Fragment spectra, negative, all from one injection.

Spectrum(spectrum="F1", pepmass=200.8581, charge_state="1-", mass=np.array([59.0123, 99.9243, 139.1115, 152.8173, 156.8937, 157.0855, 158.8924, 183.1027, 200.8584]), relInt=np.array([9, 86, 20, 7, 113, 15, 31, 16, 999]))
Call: Reads as inorganic or metal-containing ion. Confidence 0.80. RT 1030 s. Collision energy 21.5.

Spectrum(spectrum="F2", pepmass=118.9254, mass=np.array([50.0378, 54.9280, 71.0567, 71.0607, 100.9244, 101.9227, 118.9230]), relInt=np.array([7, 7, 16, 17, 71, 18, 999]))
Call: Reads as inorganic or metal-containing ion. Confidence 0.80. The spectrum may be mixed. RT 1030 s. Collision energy 21.5.

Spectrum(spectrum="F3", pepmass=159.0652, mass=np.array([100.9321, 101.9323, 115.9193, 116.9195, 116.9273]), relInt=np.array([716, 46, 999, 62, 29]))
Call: Reads as inorganic or metal-containing ion. Confidence 0.80. The spectrum may be mixed. RT 1030 s. Collision energy 21.5.

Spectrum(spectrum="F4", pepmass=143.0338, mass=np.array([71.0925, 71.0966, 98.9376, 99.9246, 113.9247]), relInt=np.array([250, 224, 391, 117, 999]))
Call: Reads as inorganic or metal-containing ion. Confidence 0.80. The spectrum may be mixed. RT 1031 s. Collision energy 21.5.

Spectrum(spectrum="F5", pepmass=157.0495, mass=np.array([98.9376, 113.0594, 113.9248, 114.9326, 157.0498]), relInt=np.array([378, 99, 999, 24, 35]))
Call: Reads as inorganic or metal-containing ion. Confidence 0.80. The spectrum may be mixed. RT 1031 s. Collision energy 21.5.

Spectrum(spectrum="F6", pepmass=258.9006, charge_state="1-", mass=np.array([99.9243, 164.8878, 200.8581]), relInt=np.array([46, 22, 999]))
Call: Reads as inorganic or metal-containing ion. A better scan would help confirm this. Confidence 0.78. RT 1031 s. Collision energy 21.5.

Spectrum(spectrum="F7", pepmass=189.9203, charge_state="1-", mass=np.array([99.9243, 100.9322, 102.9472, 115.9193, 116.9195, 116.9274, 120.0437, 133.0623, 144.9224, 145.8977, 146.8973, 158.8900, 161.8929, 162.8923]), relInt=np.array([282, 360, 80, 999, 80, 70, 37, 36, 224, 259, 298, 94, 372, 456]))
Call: Reads as inorganic or metal-containing ion. Confidence 0.80. RT 1031 s. Collision energy 21.5.

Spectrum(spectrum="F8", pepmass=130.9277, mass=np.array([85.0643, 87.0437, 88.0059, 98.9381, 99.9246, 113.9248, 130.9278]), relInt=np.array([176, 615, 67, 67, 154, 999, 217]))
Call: Reads as inorganic or metal-containing ion. Confidence 0.80. The spectrum may be mixed. RT 1032 s. Collision energy 21.5.

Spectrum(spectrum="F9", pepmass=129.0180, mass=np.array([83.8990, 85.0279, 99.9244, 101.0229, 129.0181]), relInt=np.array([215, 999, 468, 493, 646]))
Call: Reads as inorganic or metal-containing ion. A better scan would help confirm this. Confidence 0.78. The spectrum may be mixed. RT 1032 s. Collision energy 21.5.

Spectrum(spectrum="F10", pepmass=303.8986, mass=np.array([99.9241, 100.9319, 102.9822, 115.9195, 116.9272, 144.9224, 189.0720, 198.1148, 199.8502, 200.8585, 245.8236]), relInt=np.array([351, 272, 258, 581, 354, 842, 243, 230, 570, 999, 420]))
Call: Reads as inorganic or metal-containing ion. Confidence 0.80. RT 1032 s. Collision energy 21.5.

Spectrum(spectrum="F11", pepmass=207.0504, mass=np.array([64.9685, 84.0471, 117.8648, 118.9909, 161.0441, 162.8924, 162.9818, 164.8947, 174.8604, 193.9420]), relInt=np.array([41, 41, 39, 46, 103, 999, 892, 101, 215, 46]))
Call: Reads as inorganic or metal-containing ion. Confidence 0.80. The spectrum may be mixed. RT 1032 s. Collision energy 21.5.

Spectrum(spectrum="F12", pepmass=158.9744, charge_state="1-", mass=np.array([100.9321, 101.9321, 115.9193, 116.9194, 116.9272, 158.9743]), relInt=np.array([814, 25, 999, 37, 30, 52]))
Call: Reads as inorganic or metal-containing ion. Confidence 0.80. RT 1033 s. Collision energy 21.5.

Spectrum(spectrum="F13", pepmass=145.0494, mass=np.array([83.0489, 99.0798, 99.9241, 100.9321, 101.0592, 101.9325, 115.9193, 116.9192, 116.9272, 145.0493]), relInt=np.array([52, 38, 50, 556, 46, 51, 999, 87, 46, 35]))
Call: Reads as inorganic or metal-containing ion. Confidence 0.80. The spectrum may be mixed. RT 1033 s. Collision energy 21.5.

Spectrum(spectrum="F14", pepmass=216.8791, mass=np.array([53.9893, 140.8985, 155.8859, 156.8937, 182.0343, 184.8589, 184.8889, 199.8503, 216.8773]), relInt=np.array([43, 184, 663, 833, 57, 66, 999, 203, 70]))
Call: Reads as inorganic or metal-containing ion. Confidence 0.80. RT 1033 s. Collision energy 21.5.

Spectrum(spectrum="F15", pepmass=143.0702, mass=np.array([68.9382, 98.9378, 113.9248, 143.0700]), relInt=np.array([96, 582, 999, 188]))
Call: Reads as inorganic or metal-containing ion. A better scan would help confirm this. Confidence 0.78. The spectrum may be mixed. RT 1033 s. Collision energy 21.5.

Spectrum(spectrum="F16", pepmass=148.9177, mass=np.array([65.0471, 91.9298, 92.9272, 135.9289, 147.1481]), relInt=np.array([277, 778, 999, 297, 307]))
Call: Reads as inorganic or metal-containing ion. Confidence 0.65. RT 1033 s. Collision energy 21.5.

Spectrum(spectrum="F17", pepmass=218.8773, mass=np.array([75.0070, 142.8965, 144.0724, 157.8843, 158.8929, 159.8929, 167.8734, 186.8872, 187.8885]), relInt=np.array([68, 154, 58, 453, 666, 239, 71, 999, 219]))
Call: Reads as inorganic or metal-containing ion. Confidence 0.80. RT 1033 s. Collision energy 21.5.

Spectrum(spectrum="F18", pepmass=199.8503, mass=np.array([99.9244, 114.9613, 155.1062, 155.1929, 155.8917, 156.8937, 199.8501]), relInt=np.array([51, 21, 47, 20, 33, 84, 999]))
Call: Reads as inorganic or metal-containing ion. Confidence 0.80. RT 1033 s. Collision energy 21.5.

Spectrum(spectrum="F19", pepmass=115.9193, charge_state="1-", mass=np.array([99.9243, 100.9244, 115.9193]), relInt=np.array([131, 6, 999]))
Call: Reads as inorganic or metal-containing ion. A better scan would help confirm this. Confidence 0.78. RT 1034 s. Collision energy 21.5.

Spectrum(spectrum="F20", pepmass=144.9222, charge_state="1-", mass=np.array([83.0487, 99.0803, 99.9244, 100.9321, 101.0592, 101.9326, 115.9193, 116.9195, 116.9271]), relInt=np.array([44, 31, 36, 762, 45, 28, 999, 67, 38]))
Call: Reads as inorganic or metal-containing ion. Confidence 0.80. RT 1034 s. Collision energy 21.5.

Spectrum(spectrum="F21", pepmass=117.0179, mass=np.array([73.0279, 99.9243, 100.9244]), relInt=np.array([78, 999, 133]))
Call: Reads as inorganic or metal-containing ion. Confidence 0.80. The spectrum may be mixed. RT 1035 s. Collision energy 21.5.

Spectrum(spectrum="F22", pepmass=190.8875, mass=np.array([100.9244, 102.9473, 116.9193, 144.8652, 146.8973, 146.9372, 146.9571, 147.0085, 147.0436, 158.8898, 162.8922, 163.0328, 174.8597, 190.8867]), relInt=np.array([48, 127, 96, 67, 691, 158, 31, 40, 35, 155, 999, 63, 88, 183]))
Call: Reads as inorganic or metal-containing ion. Confidence 0.80. The spectrum may be mixed. RT 1035 s. Collision energy 21.5.

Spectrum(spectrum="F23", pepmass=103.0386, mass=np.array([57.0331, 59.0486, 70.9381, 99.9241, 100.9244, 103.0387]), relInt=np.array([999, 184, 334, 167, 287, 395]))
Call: Neutral losses: CH2O2 to 57.0331. No confident formula. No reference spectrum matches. The spectrum may be mixed. RT 1035 s. Collision energy 21.5.

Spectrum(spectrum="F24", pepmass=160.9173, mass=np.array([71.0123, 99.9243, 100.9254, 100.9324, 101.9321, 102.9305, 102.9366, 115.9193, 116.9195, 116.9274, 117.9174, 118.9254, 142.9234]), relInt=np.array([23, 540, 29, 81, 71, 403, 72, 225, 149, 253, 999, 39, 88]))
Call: Reads as inorganic or metal-containing ion. Confidence 0.80. The spectrum may be mixed. RT 1035 s. Collision energy 21.5.

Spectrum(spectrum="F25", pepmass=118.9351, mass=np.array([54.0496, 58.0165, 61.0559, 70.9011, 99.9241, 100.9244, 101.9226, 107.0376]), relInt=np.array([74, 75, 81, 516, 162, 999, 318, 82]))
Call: Reads as inorganic or metal-containing ion. Confidence 0.80. The spectrum may be mixed. RT 1035 s. Collision energy 21.5.

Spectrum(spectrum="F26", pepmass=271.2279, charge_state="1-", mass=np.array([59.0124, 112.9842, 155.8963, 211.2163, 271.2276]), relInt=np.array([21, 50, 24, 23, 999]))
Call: Best ion formula, uncertain: C16H31O3-. RT 1035 s. Collision energy 21.5.

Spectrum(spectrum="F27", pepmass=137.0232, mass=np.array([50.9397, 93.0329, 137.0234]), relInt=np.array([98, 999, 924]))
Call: Reads as inorganic or metal-containing ion. A better scan would help confirm this. Confidence 0.78. The spectrum may be mixed. RT 1035 s. Collision energy 21.5.

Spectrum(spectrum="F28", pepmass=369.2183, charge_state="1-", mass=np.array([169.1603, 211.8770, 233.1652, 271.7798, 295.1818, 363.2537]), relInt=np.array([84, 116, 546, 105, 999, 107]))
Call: Best ion formula, uncertain: C22H29N2O3-. A better scan would help confirm this. Confidence 0.82. RT 1036 s. Collision energy 21.5.
Assigned peaks: m/z 169.1603 C11H21O-; m/z 233.1652 C14H21N2O-; m/z 295.1818 C19H23N2O- loss of C3H6O2

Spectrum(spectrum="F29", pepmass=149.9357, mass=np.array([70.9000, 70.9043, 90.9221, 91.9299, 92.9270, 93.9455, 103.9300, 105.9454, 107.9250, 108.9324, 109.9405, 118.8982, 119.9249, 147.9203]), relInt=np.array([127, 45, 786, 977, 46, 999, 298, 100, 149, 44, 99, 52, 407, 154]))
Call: Reads as inorganic or metal-containing ion. Confidence 0.80. RT 1036 s. Collision energy 21.5.

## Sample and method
Organism: Solanum lycopersicum
Acquired on: Thermo Q Exactive Plus Orbitrap
Preparation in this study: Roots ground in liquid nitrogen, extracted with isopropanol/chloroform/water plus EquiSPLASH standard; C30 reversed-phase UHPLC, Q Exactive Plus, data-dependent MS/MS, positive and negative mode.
This injection: method: C30 reversed phase, negative mode; extract: isopropanol/chloroform/methanol lipid extraction; strain: Moneymaker; treatment: hypoxia (48 h waterlogging); material: roots
Data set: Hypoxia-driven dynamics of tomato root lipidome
